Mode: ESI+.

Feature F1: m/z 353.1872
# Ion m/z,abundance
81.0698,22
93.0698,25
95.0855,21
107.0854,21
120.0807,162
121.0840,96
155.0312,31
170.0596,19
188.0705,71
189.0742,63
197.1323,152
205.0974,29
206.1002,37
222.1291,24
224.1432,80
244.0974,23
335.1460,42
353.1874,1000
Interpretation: Low-mass fragments fit 120.0807 C8H10N+, 107.0854 C8H11+, 95.0855 C7H11+, 93.0698 C7H9+, 81.0698 C6H9+. No formula scored well. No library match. Observed at 185 s.

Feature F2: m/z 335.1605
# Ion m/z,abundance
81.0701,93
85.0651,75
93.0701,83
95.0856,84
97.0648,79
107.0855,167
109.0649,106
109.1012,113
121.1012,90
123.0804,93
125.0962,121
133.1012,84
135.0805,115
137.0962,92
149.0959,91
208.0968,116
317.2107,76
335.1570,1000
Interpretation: Formula candidates: C17H23N2O5+, score 0.59. Assuming C17H23N2O5+: assigned ions: 208.0968 C11H14NO3+, 149.0959 C10H13O+, 137.0962 C9H13O+, 135.0805 C9H11O+, 125.0962 C8H13O+, 123.0804 C8H11O+, 109.1012 C8H13+, 109.0649 C7H9O+, 107.0855 C8H11+, 97.0648 C6H9O+, 95.0856 C7H11+, 93.0701 C7H9+, 85.0651 C5H9O+, 81.0701 C6H9+. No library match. Observed at 196 s.

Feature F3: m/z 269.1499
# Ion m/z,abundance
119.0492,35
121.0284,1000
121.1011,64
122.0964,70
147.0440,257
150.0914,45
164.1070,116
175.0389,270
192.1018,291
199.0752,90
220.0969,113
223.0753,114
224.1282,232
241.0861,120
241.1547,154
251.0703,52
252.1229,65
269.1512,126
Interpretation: Likely calcium adduct ion: CaC7H25N4O4+. Observed at 194 s.

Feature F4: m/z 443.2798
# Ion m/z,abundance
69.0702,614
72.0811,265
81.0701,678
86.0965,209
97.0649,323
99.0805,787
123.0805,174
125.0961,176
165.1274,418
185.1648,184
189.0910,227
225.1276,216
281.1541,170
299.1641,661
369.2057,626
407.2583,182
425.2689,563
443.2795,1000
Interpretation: Neutral losses: H2O to 425.2689, 2 H2O to 407.2583. Low-mass fragments fit 165.1274 C11H17O+, 125.0961 C8H13O+, 123.0805 C8H11O+, 99.0805 C6H11O+, 97.0649 C6H9O+, 86.0965 C5H12N+, 81.0701 C6H9+, 72.0811 C4H10N+, 69.0702 C5H9+. No formula scored well. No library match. Observed at 195 s.

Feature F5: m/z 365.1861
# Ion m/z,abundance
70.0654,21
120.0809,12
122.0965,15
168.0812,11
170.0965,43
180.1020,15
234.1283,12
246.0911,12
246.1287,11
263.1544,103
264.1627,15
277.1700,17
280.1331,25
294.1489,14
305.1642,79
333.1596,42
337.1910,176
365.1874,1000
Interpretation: Best ion formula, uncertain: C22H25N2O3+. Observed at 195 s.
Fragment ions: 365.1874: C22H25N2O3+ (precursor) | 337.1910: C21H25N2O2+ (CO lost) | 333.1596: C21H21N2O2+ (CH4O lost) | 305.1642: C20H21N2O+ (C2H4O2 lost) | 294.1489: C19H20NO2+ (C3H5NO lost) | 280.1331: C18H18NO2+ (C4H7NO lost) | 277.1700: C19H21N2+ (C3H4O3 lost) | 263.1544: C18H19N2+ | 246.1287: C18H16N+ | 246.0911: C17H12NO+ | 234.1283: C17H16N+ | 180.1020: C10H14NO2+ | 170.0965: C12H12N+ | 168.0812: C12H10N+ | 122.0965: C8H12N+ | 120.0809: C8H10N+ | 70.0654: C4H8N+
Ranked candidates: CC=C1C[N+]2(C)CCC34C(=Nc5ccccc53)C2CC1C4(C=O)C(=O)OC as [M]+ (in silico) 0.17 | CC=CC12CCN3CCC4(C(=Nc5ccccc54)C3C1)C2(C=O)C(=O)OC as [M+H]+ 0.04 | none of these 0.79

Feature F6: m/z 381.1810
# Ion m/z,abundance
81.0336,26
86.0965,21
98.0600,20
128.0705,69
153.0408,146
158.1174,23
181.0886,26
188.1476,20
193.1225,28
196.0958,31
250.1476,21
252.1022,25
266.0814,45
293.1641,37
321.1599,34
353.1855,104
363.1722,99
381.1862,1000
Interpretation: Neutral losses: CO to 353.1855, C2H4O2 to 321.1599. Low-mass fragments fit 158.1174 C8H16NO2+, 128.0705 C6H10NO2+, 98.0600 C5H8NO+, 86.0965 C5H12N+, 81.0336 C5H5O+. No formula scored well. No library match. Observed at 182 s.

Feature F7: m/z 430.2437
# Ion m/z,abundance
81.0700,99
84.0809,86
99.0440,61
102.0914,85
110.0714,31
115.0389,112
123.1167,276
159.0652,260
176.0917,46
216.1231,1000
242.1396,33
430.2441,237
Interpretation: [M+H]+ of C21H35NO8, probably COC(=O)CCC(=O)OCCN1C(C)(C)CC(OC(=O)CCC(=O)OC)CC1(C)C. Observed at 189 s.
Fragment ions: 430.2441: C21H36NO8+ (precursor) | 216.1231: C10H18NO4+ | 176.0917: C7H14NO4+ | 159.0652: C7H11O4+ (piece *CCOC(=O)CCC(=O)OC) | 115.0389: C5H7O3+ (piece *C(=O)CCC(=O)OC) | 102.0914: C5H12NO+ | 99.0440: C5H7O2+ | 84.0809: C5H10N+ tetrahydropyridinium (piperidine type) | 81.0700: C6H9+
Ranked candidates for C21H35NO8 [M+H]+: COC(=O)CCC(=O)OCCN1C(C)(C)CC(OC(=O)CCC(=O)OC)CC1(C)C 0.77 | none of these 0.23

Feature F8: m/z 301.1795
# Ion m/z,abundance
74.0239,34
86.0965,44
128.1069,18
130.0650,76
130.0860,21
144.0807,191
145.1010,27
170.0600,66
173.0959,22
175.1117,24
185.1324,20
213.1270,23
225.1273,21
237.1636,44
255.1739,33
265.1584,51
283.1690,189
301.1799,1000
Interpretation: Neutral losses: H2O to 283.1690, 2 H2O to 265.1584, CH2O2 to 255.1739, CH2O2 + H2O to 237.1636. Low-mass fragments fit 128.1069 C7H14NO+, 86.0965 C5H12N+, 74.0239 C2H4NO2+. No formula scored well. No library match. Observed at 182 s.

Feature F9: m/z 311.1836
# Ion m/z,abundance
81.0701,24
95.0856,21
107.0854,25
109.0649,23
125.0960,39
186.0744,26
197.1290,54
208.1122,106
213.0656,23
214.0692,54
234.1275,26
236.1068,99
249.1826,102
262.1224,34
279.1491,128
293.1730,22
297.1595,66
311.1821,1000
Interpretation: Best ion formula, uncertain: C15H28NaO5+. This scan alone may not settle the call. Observed at 195 s.

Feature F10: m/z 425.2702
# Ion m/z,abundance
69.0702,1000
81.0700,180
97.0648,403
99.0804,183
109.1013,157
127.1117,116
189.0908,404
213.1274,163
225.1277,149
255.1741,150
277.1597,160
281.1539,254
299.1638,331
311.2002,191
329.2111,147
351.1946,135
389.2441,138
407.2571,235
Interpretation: Low-mass fragments fit 127.1117 C8H15O+, 109.1013 C8H13+, 99.0804 C6H11O+, 97.0648 C6H9O+, 81.0700 C6H9+, 69.0702 C5H9+. No formula scored well. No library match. Observed at 197 s.

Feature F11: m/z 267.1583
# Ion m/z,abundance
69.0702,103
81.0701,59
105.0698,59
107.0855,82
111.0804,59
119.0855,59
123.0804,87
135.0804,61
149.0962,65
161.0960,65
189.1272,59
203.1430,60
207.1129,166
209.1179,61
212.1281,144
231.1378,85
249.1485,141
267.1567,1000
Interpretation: Neutral losses: H2O to 249.1485, 2 H2O to 231.1378, CH2O2 + H2O to 203.1430. Low-mass fragments fit 149.0962 C10H13O+, 135.0804 C9H11O+, 123.0804 C8H11O+, 119.0855 C9H11+, 111.0804 C7H11O+, 107.0855 C8H11+, 105.0698 C8H9+, 81.0701 C6H9+, 69.0702 C5H9+. No formula scored well. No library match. Observed at 181 s.

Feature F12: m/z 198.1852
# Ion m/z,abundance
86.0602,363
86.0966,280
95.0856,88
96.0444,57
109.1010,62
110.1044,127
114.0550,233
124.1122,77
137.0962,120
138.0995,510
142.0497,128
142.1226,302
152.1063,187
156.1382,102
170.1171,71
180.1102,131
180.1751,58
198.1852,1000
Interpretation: Best ion formula, uncertain: C12H24NO+. Observed at 197 s.

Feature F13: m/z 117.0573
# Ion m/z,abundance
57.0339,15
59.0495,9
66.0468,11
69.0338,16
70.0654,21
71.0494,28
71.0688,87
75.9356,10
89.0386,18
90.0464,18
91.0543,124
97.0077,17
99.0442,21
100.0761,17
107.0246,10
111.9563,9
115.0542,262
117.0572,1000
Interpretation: Low-mass fragments fit 89.0386 C7H5+. No formula scored well. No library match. Observed at 181 s.

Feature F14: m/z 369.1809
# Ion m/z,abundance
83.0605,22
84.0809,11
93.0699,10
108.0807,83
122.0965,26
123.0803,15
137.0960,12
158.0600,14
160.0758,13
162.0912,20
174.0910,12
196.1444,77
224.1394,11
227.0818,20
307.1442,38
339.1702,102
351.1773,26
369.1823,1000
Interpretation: Ion C21H25N2O4+, likely [M+H]+ of C21H24N2O4; structure open. Observed at 189 s.
Fragment ions: 369.1823: C21H25N2O4+ (precursor) | 339.1702: C20H23N2O3+ (CH2O lost) | 307.1442: C19H19N2O2+ (C2H6O2 lost) | 227.0818: C13H11N2O2+ | 174.0910: C11H12NO+ | 162.0912: C10H12NO+ | 160.0758: C10H10NO+ | 158.0600: C10H8NO+ | 137.0960: C9H13O+ | 123.0803: C8H11O+ | 122.0965: C8H12N+ | 108.0807: C7H10N+ | 93.0699: C7H9+ | 84.0809: C5H10N+ | 83.0605: C4H7N2+
Ranked candidates for C21H24N2O4 [M+H]+: CC=C1CN2CCC34c5ccccc5N5COC(C(=O)OC)(OC53)C1CC24 0.36 | CC=C1CCN2CCC34c5cc(O)ccc5NC35OCC4(C(=O)OC)C1C25 0.13 | Burnamine, CC=C1CN2C3CC45c6ccccc6NC4(O3)C2CC1C5(CO)C(=O)OC 0.08 | CC=C1CN2C(=O)CC34c5ccccc5NC3C2CC1C4(CO)C(=O)OC 0.07 | none of these 0.36

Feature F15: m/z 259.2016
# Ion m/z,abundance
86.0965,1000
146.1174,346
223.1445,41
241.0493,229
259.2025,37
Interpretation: Tentatively Leu-leu-ome, COC(=O)C(CC(C)C)NC(=O)C(N)CC(C)C or a related isomer (C13H26N2O3, [M+H]+). Likely class: Carboxylic acids and derivatives. Observed at 188 s.
Fragment ions: 259.2025: C13H27N2O3+ (precursor) | 146.1174: C7H16NO2+ | 86.0965: C5H12N+
Ranked candidates for C13H26N2O3 [M+H]+: Leu-leu-ome, COC(=O)C(CC(C)C)NC(=O)C(N)CC(C)C 0.51 | none of these 0.49

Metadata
Source given for the study: environmental samples
Acquired on: Q Exactive
Sample: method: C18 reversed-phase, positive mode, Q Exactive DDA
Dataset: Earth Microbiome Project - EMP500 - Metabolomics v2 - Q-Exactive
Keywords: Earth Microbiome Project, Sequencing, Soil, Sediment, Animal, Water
